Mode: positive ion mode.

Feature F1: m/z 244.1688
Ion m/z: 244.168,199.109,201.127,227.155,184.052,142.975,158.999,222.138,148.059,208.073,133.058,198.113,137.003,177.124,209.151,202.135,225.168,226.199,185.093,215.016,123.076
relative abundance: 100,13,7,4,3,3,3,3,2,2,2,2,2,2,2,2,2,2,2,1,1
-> Ion formula C16H22NO+; adduct and structure open. This scan alone may not settle the call. Observed at 2.5 min.

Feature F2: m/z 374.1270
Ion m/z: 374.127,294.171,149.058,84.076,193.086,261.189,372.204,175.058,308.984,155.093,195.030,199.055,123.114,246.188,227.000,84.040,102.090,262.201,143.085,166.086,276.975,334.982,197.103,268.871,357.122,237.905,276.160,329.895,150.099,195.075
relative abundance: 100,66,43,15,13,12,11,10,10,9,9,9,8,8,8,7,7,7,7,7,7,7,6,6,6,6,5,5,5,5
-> Losses from the precursor: SO3 to 294.171. Ranked ion formulas (unconfirmed): C16H24NO7S+, score 0.11. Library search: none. Observed at 2.5 min.

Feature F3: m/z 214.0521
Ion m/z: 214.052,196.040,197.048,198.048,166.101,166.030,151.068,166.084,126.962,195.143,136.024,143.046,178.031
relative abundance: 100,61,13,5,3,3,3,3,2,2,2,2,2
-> Ion formula probably C9H12NO3S+. This scan alone may not settle the call. (p = 0.73). Observed at 2.6 min.
Peak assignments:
- m/z 166.030 C8H8NOS+ loss of CH4O2
- m/z 166.084 C9H12NO2+ loss of OS
- m/z 196.040 C9H10NO2S+ loss of H2O
- m/z 214.052 C9H12NO3S+ precursor

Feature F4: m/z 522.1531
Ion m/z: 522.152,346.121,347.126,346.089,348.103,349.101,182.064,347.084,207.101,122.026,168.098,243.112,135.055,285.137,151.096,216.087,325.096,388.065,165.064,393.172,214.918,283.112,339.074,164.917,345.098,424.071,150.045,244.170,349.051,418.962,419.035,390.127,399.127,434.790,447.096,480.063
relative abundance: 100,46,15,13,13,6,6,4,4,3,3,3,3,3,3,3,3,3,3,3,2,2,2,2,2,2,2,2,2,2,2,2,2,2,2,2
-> C23H28N3O9S+; most likely C23H27N3O9S as [M+H]+. No structure assigned. This scan alone may not settle the call. (p = 0.72). Observed at 2.3 min.
Peak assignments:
- m/z 122.026 C3H8NO2S+
- m/z 135.055 C7H7N2O+
- m/z 151.096 C6H15O4+
- m/z 165.064 C8H9N2O2+
- m/z 168.098 C4H14N3O4+
- m/z 207.101 C12H15O3+
- m/z 216.087 C9H14NO5+
- m/z 243.112 C14H15N2O2+
- m/z 346.121 C17H20N3O3S+ loss of C6H8O6
- m/z 399.127 C22H23O5S+ loss of CH5N3O4
- m/z 522.152 C23H28N3O9S+ precursor

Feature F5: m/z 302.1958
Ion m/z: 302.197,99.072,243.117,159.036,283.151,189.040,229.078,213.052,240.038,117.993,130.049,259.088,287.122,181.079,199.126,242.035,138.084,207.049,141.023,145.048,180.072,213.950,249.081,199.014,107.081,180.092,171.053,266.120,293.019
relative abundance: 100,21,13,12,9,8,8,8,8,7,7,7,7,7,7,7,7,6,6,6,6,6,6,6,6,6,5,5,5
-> Ion formula probably C15H28NO5+. This scan alone may not settle the call. Observed at 2.4 min.

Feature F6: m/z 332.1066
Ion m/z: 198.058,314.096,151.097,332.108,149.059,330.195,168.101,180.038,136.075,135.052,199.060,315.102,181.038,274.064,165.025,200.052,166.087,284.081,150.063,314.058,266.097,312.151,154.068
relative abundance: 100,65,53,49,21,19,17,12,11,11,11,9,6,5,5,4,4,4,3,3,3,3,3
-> Tentatively COc1c(C)cnc(CS(=O)c2nc3ccc(O)cc3[nH]2)c1C (C16H17N3O3S, [M+H]+). Class: Benzimidazoles. (p = 0.70). Observed at 2.4 min.
Ranked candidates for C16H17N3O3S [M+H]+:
- COc1c(C)cnc(CS(=O)c2nc3ccc(O)cc3[nH]2)c1C: 70%
- COc1c(C)cnc(CS(=O)c2nc3c([nH]2)C=CCC3=O)c1C: 3%
- none of these: 27%
Peak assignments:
- m/z 136.075 C8H10NO+ loss of C8H8N2O2S
- m/z 149.059 C9H9O2+ loss of C7H9N3OS
- m/z 168.101 C9H14NO2+ loss of C7H4N2OS
- m/z 180.038 C7H6N3O3+ loss of C9H12S
- m/z 198.058 C9H12NO2S+ loss of C7H6N2O
- m/z 200.052 C12H10NS+ loss of C4H8N2O3
- m/z 274.064 C13H12N3O2S+ loss of C3H6O
- m/z 314.096 C16H16N3O2S+ loss of H2O
- m/z 332.108 C16H18N3O3S+ precursor

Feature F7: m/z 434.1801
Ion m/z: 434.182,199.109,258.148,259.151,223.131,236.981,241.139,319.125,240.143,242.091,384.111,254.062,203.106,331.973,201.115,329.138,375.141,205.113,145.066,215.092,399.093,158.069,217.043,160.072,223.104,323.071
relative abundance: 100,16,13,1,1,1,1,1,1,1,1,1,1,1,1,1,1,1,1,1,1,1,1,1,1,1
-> Ion formula probably C22H28NO8+. (p = 0.60). Observed at 2.4 min.
Peak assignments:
- m/z 199.109 C14H15O+
- m/z 203.106 C13H15O2+
- m/z 223.131 C13H19O3+
- m/z 258.148 C16H20NO2+ loss of C6H8O6
- m/z 434.182 C22H28NO8+ precursor

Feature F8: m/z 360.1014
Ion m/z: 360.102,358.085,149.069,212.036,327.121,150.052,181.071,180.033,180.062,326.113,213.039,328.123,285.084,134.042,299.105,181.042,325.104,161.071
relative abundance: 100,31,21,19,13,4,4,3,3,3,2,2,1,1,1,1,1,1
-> Tentatively Omeprazole sulfide 5-carboxylic acid, COc1ccc2nc(SCc3ncc(C(=O)O)c(OC)c3C)[nH]c2c1 (C17H17N3O4S, [M+H]+). (p = 0.65). Observed at 2.5 min.
Ranked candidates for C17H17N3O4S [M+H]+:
- Omeprazole sulfide 5-carboxylic acid, COc1ccc2nc(SCc3ncc(C(=O)O)c(OC)c3C)[nH]c2c1: 65%
- COC(=O)c1cnc(CSc2nc3ccc(OC)cc3[nH]2)cc1OC (in silico): 5%
- COC(=O)c1c[nH]c(CSc2nc3ccc(OC)cc3[nH]2)c(C)c1=O (in silico): 3%
- none of these: 27%
Peak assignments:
- m/z 149.069 C8H9N2O+
- m/z 150.052 C3H8N3O4+
- m/z 180.033 C5H10NO4S+ loss of C12H8N2
- m/z 212.036 C9H10NO3S+ loss of C8H8N2O
- m/z 285.084 C15H13N2O4+ loss of C2H5NS
- m/z 326.113 C17H16N3O4+ loss of H2S
- m/z 360.102 C17H18N3O4S+ precursor

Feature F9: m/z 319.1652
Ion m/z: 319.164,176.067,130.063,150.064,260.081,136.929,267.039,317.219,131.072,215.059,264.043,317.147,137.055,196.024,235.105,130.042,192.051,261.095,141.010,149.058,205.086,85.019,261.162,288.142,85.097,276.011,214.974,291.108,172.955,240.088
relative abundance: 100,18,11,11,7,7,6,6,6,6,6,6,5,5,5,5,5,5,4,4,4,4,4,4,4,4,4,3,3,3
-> Ion formula probably C17H23N2O4+. This scan alone may not settle the call. Observed at 2.5 min.

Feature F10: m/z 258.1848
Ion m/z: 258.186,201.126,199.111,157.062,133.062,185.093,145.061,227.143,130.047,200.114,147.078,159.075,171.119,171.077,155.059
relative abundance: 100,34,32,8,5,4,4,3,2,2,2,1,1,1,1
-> Ion formula C17H24NO+; adduct and structure open. Class: Morphinans. This scan alone may not settle the call. (p = 0.94). Observed at 2.5 min.
Peak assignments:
- m/z 133.062 C9H9O+ loss of C8H15N
- m/z 199.111 C14H15O+ loss of C3H9N
- m/z 201.126 C14H17O+ loss of C3H7N
- m/z 227.143 C16H19O+ loss of CH5N
- m/z 258.186 C17H24NO+ precursor

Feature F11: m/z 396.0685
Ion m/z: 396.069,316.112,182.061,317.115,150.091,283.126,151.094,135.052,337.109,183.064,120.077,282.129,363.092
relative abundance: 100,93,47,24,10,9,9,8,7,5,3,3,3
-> C16H18N3O5S2+; most likely C16H17N3O5S2 as [M+H]+. No structure assigned. (p = 0.82). Observed at 2.5 min.
Ranked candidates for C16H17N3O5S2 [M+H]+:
- COc1c(C)cnc(CSc2nc3ccc(OS(=O)(=O)O)cc3[nH]2)c1C (in silico): 18%
- none of these: 82%
Peak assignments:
- m/z 150.091 C9H12NO+
- m/z 182.061 C9H12NOS+
- m/z 316.112 C16H18N3O2S+ loss of SO3
- m/z 396.069 C16H18N3O5S2+ precursor

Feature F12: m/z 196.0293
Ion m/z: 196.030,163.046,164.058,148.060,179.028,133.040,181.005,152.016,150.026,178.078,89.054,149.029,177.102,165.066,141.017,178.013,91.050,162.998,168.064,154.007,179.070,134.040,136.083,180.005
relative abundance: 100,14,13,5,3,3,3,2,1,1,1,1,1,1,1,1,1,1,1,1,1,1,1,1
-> Probably not a sample metabolite as such: calcium adduct ion, CaC2H12N4O2S+. (p = 0.52). Observed at 2.6 min.

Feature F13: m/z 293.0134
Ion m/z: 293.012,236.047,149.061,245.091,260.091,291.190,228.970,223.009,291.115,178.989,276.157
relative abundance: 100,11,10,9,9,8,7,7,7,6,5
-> Ion formula C9H10N4NaO2S2+; adduct and structure open. This ion alone may not settle the call. Observed at 2.4 min.

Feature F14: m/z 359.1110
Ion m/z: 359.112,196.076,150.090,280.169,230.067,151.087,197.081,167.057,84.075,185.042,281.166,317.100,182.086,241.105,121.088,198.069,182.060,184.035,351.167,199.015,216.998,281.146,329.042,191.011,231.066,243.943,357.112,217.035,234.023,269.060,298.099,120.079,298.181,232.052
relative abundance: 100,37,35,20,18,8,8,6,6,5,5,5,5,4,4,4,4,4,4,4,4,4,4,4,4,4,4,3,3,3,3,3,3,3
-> Losses from the precursor: C2H2O to 317.100, C5H7NO3 to 230.067. No confident formula. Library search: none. Observed at 2.4 min.

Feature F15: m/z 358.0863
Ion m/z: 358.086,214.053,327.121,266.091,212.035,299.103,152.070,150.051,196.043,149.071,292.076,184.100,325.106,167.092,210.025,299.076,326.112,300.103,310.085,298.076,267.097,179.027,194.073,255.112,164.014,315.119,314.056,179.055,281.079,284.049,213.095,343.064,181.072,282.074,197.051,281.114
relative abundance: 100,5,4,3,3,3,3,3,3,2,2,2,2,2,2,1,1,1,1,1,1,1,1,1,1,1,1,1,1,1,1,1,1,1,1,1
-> Ion formula probably C17H16N3O4S+. This scan alone may not settle the call. (p = 0.66). Observed at 2.6 min.
Ranked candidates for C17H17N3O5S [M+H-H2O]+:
- COc1ccc2nc(S(=O)Cc3ncc(C(=O)O)c(OC)c3C)[nH]c2c1: 30%
- none of these: 70%
Peak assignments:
- m/z 149.071 C8H9N2O+
- m/z 150.051 C3H8N3O4+
- m/z 152.070 C8H10NO2+
- m/z 164.014 C8H6NOS+ loss of C9H10N2O3
- m/z 179.027 C8H7N2OS+ loss of C9H9NO3
- m/z 194.073 C9H12N3S+ loss of C8H4O4
- m/z 196.043 C9H10NO2S+ loss of C8H6N2O2
- m/z 214.053 C9H12NO3S+ loss of C8H4N2O
- m/z 255.112 C15H15N2O2+ loss of C2HNO2S
- m/z 266.091 C15H12N3O2+ loss of C2H4O2S
- m/z 282.074 C16H12NO4+ loss of CH4N2S
- m/z 284.049 C14H10N3O2S+ loss of C3H6O2
- m/z 292.076 C13H14N3O3S+ loss of C4H2O
- m/z 299.103 C16H15N2O4+ loss of CHNS
- m/z 314.056 C15H12N3O3S+ loss of C2H4O
- m/z 326.112 C17H16N3O4+ loss of S
- m/z 358.086 C17H16N3O4S+ precursor

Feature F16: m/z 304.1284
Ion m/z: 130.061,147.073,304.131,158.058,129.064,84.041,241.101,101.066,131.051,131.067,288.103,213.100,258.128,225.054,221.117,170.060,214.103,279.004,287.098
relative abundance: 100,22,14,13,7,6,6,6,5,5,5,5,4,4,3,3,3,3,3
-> Tentatively indol-3-ylacetylglutamine, NC(=O)CCC(NC(=O)Cc1c[nH]c2ccccc12)C(=O)O (C15H17N3O4, [M+H]+). Class: Carboxylic acids and derivatives. (p = 0.62). Observed at 2.3 min.
Ranked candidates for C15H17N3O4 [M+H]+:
- indol-3-ylacetylglutamine, NC(=O)CCC(NC(=O)Cc1c[nH]c2ccccc12)C(=O)O: 62%
- NC(=O)CCC(NC(=O)Cc1cc2ccccc2[nH]1)C(=O)O: 5%
- none of these: 33%
Peak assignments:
- m/z 129.064 C5H9N2O2+ loss of C10H9NO2
- m/z 130.061 C4H8N3O2+ loss of C11H10O2
- m/z 158.058 C10H8NO+ loss of C5H10N2O3
- m/z 213.100 C13H13N2O+ loss of C2H5NO3
- m/z 304.131 C15H18N3O4+ precursor

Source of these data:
Species: Homo sapiens
Instrument: maXis
Study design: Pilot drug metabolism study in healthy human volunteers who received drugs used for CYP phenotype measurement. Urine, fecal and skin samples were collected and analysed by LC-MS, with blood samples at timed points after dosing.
Material: urine
Clinical group: healthy
Project: DrugMetabolism
Keywords: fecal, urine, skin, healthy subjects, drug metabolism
